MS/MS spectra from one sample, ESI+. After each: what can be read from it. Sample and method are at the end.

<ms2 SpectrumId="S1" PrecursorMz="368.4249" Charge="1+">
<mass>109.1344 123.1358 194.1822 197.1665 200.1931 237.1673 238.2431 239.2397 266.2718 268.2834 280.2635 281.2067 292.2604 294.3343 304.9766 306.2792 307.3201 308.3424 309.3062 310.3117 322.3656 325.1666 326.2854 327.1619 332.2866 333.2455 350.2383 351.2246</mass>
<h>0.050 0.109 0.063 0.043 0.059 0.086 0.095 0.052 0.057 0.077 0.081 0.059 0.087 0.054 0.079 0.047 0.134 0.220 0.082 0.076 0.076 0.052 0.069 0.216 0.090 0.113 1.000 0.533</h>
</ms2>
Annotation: Tentative composition C25H54N+. Some main peaks are unassigned, so the spectrum may be mixed. Retention 901 s.

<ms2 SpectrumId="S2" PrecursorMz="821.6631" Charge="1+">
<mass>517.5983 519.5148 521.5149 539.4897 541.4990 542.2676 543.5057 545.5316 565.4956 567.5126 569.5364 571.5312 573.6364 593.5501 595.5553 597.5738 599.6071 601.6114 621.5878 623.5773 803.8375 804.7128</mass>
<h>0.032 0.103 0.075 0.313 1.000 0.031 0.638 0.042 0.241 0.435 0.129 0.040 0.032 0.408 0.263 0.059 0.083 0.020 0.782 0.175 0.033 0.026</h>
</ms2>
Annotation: Tentative composition C51H90NaO6+. Retention 1576 s.
Peaks:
- 623.5773 = C43H75O2+
- 541.4990 = C37H65O2+
- 519.5148 = C35H67O2+

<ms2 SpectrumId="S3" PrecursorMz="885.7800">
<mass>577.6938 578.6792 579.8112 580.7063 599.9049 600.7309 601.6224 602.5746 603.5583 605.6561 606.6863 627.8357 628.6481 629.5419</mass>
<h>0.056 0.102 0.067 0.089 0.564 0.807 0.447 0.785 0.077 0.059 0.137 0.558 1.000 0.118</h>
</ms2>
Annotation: Tentative composition C55H104NaO6+. The selected precursor is its M+2 isotope peak. Retention 1731 s.

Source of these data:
Instrument: LTQ Velos ETD
Method: LC-MS/MS lipidomics, positive mode
Run type: pooled QC
Title: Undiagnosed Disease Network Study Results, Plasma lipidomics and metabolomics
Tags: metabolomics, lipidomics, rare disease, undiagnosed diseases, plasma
